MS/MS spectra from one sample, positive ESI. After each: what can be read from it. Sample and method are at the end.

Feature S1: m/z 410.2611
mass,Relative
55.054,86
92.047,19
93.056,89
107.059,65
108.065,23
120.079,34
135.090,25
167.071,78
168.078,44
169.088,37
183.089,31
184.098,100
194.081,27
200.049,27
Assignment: Best ion formula, uncertain: C25H36N3S+. Retention 2.9 min.
Peaks:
55.054 C4H7+
107.059 C6H7N2+
120.079 C8H10N+
135.090 C8H11N2+

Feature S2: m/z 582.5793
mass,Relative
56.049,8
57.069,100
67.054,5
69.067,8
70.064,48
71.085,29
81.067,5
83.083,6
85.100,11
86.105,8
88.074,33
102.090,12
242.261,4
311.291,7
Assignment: Candidate ion formulas, none certain: C37H76NO3+ (score 0.81, explains 73%). If right, neutral C37H75NO3, [M+H]+. Under C37H76NO3+: peaks explained: 311.291 C20H39O2+, 102.090 C5H12NO+, 88.074 C4H10NO+, 85.100 C6H13+, 71.085 C5H11+, 70.064 C4H8N+, 67.054 C5H7+, 57.069 C4H9+, 56.049 C3H6N+. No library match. Retention 3.0 min.

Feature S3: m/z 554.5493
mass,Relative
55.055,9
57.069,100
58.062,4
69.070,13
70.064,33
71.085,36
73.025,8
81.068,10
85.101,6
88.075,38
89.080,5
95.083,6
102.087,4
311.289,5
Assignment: Best ion formula, uncertain: C35H72NO3+. Retention 3.2 min.
Peaks:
55.055 C4H7+
57.069 C4H9+
69.070 C5H9+
71.085 C5H11+
85.101 C6H13+

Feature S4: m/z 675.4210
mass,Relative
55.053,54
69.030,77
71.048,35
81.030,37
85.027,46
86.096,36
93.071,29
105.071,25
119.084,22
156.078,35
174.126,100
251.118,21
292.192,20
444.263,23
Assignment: Small ions: 93.071 C7H9+, 86.096 C5H12N+, 55.053 C4H7+. Often a marker: 86.096 (leucine or isoleucine immonium); isomers are possible. No formula scored well. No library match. Retention 3.3 min.

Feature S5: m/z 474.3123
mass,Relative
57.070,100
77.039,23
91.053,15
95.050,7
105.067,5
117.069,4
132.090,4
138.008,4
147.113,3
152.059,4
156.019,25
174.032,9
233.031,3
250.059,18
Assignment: Best ion formula, uncertain: C28H45NO3P+. Retention 3.0 min.
Ranked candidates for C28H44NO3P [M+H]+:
0.15 CC(C)(C)c1ccc(OP(N)(=O)Oc2ccc(C(C)(C)C)cc2C(C)(C)C)c(C(C)(C)C)c1 (in silico)
0.85 none of these
Peaks:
57.070 C4H9+
77.039 C6H5+
91.053 C7H7+

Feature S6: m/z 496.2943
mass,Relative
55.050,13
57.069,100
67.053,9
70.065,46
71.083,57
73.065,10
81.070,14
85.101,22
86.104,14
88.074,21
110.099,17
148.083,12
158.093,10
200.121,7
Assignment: Best ion formula, uncertain: C28H44NNaO3P+. Another ion of the same compound would help confirm this. Retention 3.0 min.
Peaks:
57.069 C4H9+
70.065 C4H8N+
81.070 C6H9+
85.101 C6H13+
158.093 C9H13NNa+

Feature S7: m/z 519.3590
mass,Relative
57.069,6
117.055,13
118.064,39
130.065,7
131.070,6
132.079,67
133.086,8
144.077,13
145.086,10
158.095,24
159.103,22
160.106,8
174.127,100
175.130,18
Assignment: Small ions: 130.065 C9H8N+, 57.069 C4H9+. No formula scored well. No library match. Retention 2.8 min.

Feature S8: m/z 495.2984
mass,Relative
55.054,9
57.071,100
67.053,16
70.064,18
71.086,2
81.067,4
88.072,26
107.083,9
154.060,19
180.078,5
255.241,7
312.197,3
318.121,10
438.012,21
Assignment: Small ions: 70.064 C4H8N+, 57.071 C4H9+, 55.054 C4H7+. Often a marker: 70.064 (proline immonium); isomers are possible. No formula scored well. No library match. Retention 3.2 min.

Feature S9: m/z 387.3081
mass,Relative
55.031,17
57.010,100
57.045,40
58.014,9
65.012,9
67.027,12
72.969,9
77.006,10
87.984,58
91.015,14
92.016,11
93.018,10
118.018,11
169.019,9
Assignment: Best ion formula, uncertain: C22H43O5+. A better scan would help confirm this. Some main peaks are unassigned, so the spectrum may be mixed. Retention 2.7 min.

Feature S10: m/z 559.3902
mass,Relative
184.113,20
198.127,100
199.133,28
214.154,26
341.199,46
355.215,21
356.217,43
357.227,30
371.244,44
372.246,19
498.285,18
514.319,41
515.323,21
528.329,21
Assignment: No formula scored well. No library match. Retention 3.0 min.

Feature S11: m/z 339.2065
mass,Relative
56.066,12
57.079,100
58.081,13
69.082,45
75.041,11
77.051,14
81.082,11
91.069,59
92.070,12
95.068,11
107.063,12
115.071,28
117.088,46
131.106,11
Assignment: Best ion formula, uncertain: C21H27N2O2+. A better scan would help confirm this. Some main peaks are unassigned, so the spectrum may be mixed. Retention 2.6 min.

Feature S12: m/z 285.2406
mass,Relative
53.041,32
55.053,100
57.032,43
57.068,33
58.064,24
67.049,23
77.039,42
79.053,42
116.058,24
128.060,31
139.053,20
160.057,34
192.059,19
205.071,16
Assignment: Best ion formula, uncertain: C17H33O3+. Some main peaks are unassigned, so the spectrum may be mixed. Retention 2.6 min.

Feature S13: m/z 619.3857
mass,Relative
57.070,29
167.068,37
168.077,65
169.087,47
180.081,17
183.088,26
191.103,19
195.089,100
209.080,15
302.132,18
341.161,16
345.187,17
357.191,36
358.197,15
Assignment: C41H51N2O3+; most likely C41H50N2O3 as [M+H]+. No structure assigned. Class: Benzene and substituted derivatives. Retention 3.1 min.
Peaks:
57.070 C4H9+
167.068 C9H11O3+
169.087 C9H13O3+
180.081 C13H10N+
341.161 C23H21N2O+
345.187 C24H25O2+

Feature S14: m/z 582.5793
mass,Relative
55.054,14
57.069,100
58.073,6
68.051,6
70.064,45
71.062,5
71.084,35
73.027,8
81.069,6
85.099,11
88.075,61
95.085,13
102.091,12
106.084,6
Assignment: Candidate ion formulas, none certain: C37H76NO3+ (score 0.76, explains 82%). If right, neutral C37H75NO3, [M+H]+. Under C37H76NO3+: fragment formulas: 102.091 C5H12NO+, 95.085 C7H11+, 88.075 C4H10NO+, 85.099 C6H13+, 81.069 C6H9+, 73.027 C3H5O2+, 71.084 C5H11+, 70.064 C4H8N+, 68.051 C4H6N+, 57.069 C4H9+, 55.054 C4H7+. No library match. Retention 3.5 min.

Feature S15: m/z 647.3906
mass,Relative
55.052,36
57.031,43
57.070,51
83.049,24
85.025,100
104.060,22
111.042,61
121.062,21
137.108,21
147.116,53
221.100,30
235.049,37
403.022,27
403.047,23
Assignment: Small ions: 137.108 C8H13N2+, 57.070 C4H9+. No formula scored well. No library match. Retention 3.2 min.

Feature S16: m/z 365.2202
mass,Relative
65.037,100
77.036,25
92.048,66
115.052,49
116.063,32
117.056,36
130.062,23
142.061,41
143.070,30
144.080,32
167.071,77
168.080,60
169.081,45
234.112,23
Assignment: Best ion formula, uncertain: C23H29N2O2+. Retention 2.7 min.
Peaks:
65.037 C5H5+
92.048 C6H6N+
115.052 C9H7+
144.080 C10H10N+
168.080 C12H10N+

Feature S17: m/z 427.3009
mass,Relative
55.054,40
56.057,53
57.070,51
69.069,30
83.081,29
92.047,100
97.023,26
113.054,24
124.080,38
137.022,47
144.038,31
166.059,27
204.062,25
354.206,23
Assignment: Small ions: 69.069 C5H9+, 57.070 C4H9+, 55.054 C4H7+. No formula scored well. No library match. Retention 2.7 min.

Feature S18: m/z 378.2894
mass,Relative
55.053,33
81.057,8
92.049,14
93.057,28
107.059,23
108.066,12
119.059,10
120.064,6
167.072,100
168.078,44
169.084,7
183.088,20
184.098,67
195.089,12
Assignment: Small ions: 120.064 C4H10NO3+, 55.053 C4H7+. No formula scored well. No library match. Retention 2.5 min.

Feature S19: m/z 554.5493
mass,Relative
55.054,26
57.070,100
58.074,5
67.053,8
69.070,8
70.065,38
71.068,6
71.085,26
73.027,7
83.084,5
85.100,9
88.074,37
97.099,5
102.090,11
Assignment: Best ion formula, uncertain: C35H72NO3+. Retention 2.8 min.
Peaks:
55.054 C4H7+
57.070 C4H9+
67.053 C5H7+
69.070 C5H9+
71.085 C5H11+
73.027 C3H5O2+
85.100 C6H13+

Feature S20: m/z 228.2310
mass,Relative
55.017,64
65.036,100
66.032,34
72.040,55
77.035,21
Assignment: Composition C14H30NO+; not identified further. A better scan would help confirm this. Some main peaks are unassigned, so the spectrum may be mixed. Retention 2.8 min.

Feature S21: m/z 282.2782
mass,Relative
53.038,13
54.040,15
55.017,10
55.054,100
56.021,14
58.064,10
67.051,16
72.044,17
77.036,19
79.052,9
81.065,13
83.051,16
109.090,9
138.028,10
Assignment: C18H36NO+; most likely C18H35NO as [M+H]+. No structure assigned. A better scan would help confirm this. Retention 3.0 min.
Peaks:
53.038 C4H5+
55.017 C3H3O+
55.054 C4H7+
58.064 C3H8N+
72.044 C3H6NO+

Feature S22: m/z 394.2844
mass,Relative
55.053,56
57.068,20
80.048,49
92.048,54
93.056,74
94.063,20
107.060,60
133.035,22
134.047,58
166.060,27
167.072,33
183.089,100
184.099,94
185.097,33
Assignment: Small ions: 55.053 C4H7+. No formula scored well. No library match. Retention 2.7 min.

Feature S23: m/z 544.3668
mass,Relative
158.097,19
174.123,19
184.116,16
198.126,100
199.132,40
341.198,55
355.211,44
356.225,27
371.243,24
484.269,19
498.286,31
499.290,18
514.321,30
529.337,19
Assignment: C38H46N3+; most likely C38H45N3 as [M+H]+. No structure assigned. A better scan would help confirm this. Retention 3.0 min.
Peaks:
158.097 C11H12N+
198.126 C14H16N+
341.198 C24H25N2+
514.321 C36H40N3+ loss of C2H6

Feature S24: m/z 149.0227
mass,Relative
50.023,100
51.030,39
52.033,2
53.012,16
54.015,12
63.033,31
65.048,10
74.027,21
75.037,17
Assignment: Best ion formula, uncertain: C8H5O3+. Some main peaks are unassigned, so the spectrum may be mixed. Retention 2.6 min.

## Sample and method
Organism or sample type: Antarctic bacteria
MS platform: Agilent QTOF
Preparation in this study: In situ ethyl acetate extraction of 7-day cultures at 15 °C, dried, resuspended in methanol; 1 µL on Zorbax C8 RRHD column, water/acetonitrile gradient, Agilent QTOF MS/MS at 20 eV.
Medium: M2
Project: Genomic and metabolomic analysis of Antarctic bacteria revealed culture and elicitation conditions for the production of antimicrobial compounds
